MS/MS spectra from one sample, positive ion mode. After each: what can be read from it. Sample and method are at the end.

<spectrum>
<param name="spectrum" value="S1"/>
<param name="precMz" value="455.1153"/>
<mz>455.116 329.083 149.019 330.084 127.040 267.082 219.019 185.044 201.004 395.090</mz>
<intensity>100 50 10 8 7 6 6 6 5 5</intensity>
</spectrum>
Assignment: Tentatively Licoagroside B, Cc1occc(=O)c1OC1OC(COC(=O)CC(C)(O)CC(=O)O)C(O)C(O)C1O or a related isomer (C18H24O12, [M+Na]+). (p = 0.62). RT = 2.7 min.
Peak formulas, by exact mass: m/z 185.044 C8H9O5+; m/z 267.082 C11H16NaO6+ (loss of C7H8O6); m/z 329.083 C12H18NaO9+ (loss of C6H6O3); m/z 455.116 C18H24NaO12+ (precursor)
Chance of each structure for C18H24O12 [M+Na]+: Licoagroside B, Cc1occc(=O)c1OC1OC(COC(=O)CC(C)(O)CC(=O)O)C(O)C(O)C1O, p=34%; other, p=66%

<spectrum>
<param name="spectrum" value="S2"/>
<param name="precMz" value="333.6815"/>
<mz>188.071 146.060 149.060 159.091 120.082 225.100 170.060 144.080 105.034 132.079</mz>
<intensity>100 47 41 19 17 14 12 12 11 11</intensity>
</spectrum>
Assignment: No confident match or formula. RT = 2.7 min

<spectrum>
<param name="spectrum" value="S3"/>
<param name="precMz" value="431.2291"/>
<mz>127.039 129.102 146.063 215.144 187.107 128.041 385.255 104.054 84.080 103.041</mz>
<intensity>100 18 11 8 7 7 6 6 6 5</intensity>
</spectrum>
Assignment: Small ions: 129.102 C6H13N2O+, 127.039 C6H7O3+, 84.080 C5H10N+. RT = 2.9 min

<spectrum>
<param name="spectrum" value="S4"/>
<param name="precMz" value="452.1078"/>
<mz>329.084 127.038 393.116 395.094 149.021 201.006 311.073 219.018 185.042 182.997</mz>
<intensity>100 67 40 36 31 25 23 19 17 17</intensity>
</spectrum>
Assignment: Tentative formulas, best first: C18H24NNaO9P+ (score 0.08, explains 91%). RT = 3.1 min

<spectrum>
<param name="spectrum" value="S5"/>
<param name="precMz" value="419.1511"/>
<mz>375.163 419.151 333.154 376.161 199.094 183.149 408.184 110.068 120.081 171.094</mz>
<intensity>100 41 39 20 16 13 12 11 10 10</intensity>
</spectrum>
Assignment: Small ions: 120.081 C8H10N+. RT = 3.4 min

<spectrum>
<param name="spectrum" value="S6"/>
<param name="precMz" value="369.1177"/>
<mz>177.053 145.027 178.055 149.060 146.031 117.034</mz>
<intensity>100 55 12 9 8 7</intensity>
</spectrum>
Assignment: The ion is C17H21O9+. This scan alone may not settle the call. (p = 0.97). RT = 3.4 min.
Peak formulas, by exact mass: m/z 117.034 C8H5O+; m/z 149.060 C9H9O2+; m/z 177.053 C10H9O3+ (loss of C7H12O6)

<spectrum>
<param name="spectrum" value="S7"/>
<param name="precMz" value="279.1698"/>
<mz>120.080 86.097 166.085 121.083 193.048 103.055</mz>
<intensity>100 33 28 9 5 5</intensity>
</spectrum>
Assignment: Tentatively H-Phe-Leu-OH, CC(C)CC(NC(=O)C(N)Cc1ccccc1)C(=O)O or a related isomer (C15H22N2O3, [M+H]+). (p = 0.54). RT = 3.5 min.
Peak formulas, by exact mass: m/z 86.097 C5H12N+ (loss of C10H11NO3); m/z 103.055 C8H7+ (loss of C7H16N2O3); m/z 120.080 C8H10N+ (loss of C7H13NO3); m/z 166.085 C9H12NO2+ (loss of C6H11NO)

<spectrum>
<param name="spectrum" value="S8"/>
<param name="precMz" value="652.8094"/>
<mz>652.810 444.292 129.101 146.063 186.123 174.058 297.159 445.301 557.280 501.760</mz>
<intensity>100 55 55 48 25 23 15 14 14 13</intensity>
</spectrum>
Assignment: Unassigned. RT = 3.6 min

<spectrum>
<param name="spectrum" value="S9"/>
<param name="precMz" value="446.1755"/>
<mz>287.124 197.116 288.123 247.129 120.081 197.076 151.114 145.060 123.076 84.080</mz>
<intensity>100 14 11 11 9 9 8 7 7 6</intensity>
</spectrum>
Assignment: Small ions: 145.060 C5H9N2O3+, 120.081 C8H10N+. RT = 3.8 min

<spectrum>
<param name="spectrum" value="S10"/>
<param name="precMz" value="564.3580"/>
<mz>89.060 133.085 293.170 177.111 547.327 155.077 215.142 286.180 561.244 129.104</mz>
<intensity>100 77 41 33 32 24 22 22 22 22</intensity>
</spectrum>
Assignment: Best ion formula, uncertain: C24H54NO13+. RT = 3.8 min

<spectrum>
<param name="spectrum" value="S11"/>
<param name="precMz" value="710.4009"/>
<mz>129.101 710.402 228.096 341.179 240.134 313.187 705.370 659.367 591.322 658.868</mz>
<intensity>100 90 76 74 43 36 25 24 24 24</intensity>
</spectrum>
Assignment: Unassigned. RT = 4.8 min

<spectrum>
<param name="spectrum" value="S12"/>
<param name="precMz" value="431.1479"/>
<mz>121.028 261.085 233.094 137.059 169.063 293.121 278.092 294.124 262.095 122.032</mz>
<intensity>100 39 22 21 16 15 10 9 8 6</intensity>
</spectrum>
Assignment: Tentative formulas, best first: C18H27N2O8S+ (score 0.49, explains 100%). RT = 5.5 min

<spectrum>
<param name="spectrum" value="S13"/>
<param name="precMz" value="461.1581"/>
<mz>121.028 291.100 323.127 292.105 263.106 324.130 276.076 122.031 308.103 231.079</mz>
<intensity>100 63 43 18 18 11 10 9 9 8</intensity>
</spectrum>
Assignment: Ion C27H25O7+, likely [M+H]+ of C27H24O7; structure open. (p = 0.82). RT = 5.5 min.
Peak formulas, by exact mass: m/z 121.028 C7H5O2+; m/z 231.079 C17H11O+; m/z 263.106 C18H15O2+ (loss of C9H10O5); m/z 291.100 C19H15O3+ (loss of C8H10O4); m/z 323.127 C20H19O4+ (loss of C7H6O3)

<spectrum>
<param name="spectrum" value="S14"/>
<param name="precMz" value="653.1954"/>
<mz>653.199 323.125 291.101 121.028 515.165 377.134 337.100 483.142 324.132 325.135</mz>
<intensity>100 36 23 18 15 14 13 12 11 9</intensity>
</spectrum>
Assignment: Tentative formulas, best first: C30H34N2NaO13+ (score 0.10, explains 100%). RT = 5.7 min

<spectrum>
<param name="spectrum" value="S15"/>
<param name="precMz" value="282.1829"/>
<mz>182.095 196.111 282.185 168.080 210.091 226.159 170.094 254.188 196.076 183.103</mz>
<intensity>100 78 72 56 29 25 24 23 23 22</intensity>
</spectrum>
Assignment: Ion C19H24NO+, likely [M+H]+ of C19H23NO; structure open. (p = 0.85). RT = 6.1 min.
Peak formulas, by exact mass: m/z 168.080 C12H10N+ (loss of C7H14O); m/z 182.095 C13H12N+ (loss of C6H12O); m/z 196.076 C13H10NO+ (loss of C6H14); m/z 196.111 C14H14N+ (loss of C5H10O); m/z 210.091 C14H12NO+ (loss of C5H12); m/z 226.159 C16H20N+ (loss of C3H4O); m/z 282.185 C19H24NO+ (precursor)

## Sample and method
Source given for the study: food metagenome
Acquired on: maXis
Preparation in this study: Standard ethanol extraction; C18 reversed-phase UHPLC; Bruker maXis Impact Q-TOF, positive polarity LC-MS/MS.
Sample metadata: material: carrot; extract: ethanol; treatment: raw; method: C18 RP-UHPLC, positive mode, maXis Impact
Data set: GFOP - Food - Plate12 fruit vegetable
